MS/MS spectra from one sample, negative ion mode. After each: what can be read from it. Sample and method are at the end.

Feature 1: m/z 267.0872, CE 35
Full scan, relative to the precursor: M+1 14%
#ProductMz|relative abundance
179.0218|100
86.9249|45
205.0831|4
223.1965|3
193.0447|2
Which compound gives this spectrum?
Ion formula probably C13H15O6-. Some main peaks are unassigned, so the spectrum may be mixed. Observed at 40.5 min.

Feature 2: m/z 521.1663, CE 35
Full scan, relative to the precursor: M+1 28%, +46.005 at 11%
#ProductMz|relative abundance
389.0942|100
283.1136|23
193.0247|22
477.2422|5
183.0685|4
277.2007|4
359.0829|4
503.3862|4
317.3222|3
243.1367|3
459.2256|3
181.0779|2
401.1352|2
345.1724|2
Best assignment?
Ion formula probably C25H29O12-. A better scan would help confirm this. Some main peaks are unassigned, so the spectrum may be mixed. Observed at 40.5 min.

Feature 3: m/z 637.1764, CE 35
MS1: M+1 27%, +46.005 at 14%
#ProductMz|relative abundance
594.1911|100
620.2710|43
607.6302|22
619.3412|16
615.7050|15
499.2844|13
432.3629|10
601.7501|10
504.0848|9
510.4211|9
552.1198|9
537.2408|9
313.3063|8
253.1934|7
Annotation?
Ion formula probably C29H33O16-. Some main peaks are unassigned, so the spectrum may be mixed. Observed at 40.5 min.

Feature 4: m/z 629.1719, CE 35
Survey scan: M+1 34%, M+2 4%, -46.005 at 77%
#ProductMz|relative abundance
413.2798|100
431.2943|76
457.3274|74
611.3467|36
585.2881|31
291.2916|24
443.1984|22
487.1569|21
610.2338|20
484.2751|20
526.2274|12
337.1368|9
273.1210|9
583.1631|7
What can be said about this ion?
Ion formula probably C27H33O17-. This ion alone may not settle the call. Some main peaks are unassigned, so the spectrum may be mixed. Observed at 40.5 min.

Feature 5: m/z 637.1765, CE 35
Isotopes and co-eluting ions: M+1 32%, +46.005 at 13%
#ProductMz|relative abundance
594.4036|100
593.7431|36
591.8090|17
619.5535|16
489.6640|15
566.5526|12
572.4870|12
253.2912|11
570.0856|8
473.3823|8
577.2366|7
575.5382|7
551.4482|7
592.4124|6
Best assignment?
Ion formula probably C29H33O16-. Some main peaks are unassigned, so the spectrum may be mixed. Observed at 40.6 min.

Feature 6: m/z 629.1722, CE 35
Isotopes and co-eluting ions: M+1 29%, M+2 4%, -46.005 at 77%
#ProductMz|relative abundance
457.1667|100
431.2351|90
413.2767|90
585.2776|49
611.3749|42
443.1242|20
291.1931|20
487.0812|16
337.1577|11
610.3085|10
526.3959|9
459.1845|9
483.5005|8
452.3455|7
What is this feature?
Ion formula probably C27H33O17-. This ion alone may not settle the call. Some main peaks are unassigned, so the spectrum may be mixed. Observed at 40.6 min.

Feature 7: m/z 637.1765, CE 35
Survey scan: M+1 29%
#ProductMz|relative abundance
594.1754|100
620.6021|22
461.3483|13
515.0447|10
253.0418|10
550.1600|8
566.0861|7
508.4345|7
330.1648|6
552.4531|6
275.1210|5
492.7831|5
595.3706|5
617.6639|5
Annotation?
Ion formula probably C29H33O16-. A better scan would help confirm this. Some main peaks are unassigned, so the spectrum may be mixed. Observed at 40.6 min.

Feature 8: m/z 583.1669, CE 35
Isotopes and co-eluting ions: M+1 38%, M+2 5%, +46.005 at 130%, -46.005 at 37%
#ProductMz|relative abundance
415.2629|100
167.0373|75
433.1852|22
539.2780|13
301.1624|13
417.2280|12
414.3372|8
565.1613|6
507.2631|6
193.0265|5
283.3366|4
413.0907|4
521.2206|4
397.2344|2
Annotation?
Ion formula probably C26H31O15-. Some main peaks are unassigned, so the spectrum may be mixed. Observed at 40.6 min.

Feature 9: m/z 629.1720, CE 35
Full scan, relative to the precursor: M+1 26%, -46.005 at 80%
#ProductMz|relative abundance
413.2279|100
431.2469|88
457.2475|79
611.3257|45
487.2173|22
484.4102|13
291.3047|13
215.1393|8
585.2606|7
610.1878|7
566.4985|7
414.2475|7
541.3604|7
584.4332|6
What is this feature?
Ion formula probably C27H33O17-. This ion alone may not settle the call. Some main peaks are unassigned, so the spectrum may be mixed. Observed at 40.6 min.

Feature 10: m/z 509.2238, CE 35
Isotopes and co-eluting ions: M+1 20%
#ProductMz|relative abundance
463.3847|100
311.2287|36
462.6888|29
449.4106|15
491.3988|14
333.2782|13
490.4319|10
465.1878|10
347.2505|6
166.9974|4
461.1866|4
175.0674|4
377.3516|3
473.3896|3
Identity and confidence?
Ion formula probably C22H37O13-. A better scan would help confirm this. Some main peaks are unassigned, so the spectrum may be mixed. Observed at 40.6 min.

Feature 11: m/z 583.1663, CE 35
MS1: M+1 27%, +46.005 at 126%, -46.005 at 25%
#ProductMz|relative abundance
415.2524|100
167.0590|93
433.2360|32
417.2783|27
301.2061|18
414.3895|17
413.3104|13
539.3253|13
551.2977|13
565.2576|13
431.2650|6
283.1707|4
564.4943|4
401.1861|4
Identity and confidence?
Ion formula probably C26H31O15-. A better scan would help confirm this. Some main peaks are unassigned, so the spectrum may be mixed. Observed at 40.6 min.

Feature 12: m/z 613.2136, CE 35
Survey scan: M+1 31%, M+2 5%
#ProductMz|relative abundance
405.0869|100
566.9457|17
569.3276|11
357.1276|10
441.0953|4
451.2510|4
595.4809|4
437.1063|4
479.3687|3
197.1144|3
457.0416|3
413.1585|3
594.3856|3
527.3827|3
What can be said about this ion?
Formula candidates: C32H32F3N2O7-, score 0.99. The first would be C32H33F3N2O7 as [M-H]-. Assuming C32H32F3N2O7-: fragments: 441.0953 C24H16F3O5-, 405.0869 C23H12F3N2O2-. Observed at 40.7 min.

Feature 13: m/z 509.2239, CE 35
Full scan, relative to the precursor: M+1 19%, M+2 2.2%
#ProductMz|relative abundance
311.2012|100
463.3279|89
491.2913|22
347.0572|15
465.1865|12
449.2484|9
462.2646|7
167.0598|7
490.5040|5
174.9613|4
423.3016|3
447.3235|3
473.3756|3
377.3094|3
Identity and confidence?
Ion formula probably C22H37O13-. A better scan would help confirm this. Some main peaks are unassigned, so the spectrum may be mixed. Observed at 40.7 min.

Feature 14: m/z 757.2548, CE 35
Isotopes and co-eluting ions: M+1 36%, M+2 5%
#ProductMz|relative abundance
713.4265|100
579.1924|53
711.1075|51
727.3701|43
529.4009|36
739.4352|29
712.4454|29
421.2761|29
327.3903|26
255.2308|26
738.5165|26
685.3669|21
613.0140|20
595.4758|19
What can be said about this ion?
Ion formula probably C34H45O19-. Some main peaks are unassigned, so the spectrum may be mixed. Observed at 40.8 min.

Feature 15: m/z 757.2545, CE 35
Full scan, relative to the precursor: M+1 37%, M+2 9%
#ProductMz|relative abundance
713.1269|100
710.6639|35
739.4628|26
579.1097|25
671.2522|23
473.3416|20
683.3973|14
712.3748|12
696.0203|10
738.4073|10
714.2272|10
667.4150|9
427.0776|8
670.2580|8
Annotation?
Ion formula probably C34H45O19-. Some main peaks are unassigned, so the spectrum may be mixed. Observed at 40.8 min.

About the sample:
Listed for the study as a whole: Petroselinum crispum, blank sample
Mass spectrometer: LTQ-FT (Thermo Fisher Scientific)
This injection: cultivar: Paramount; tissue: root; organism: Petroselinum crispum; treatment: cultivation shelf grown, 34S labeled
Title: LC-MS analysis of parsley
Repository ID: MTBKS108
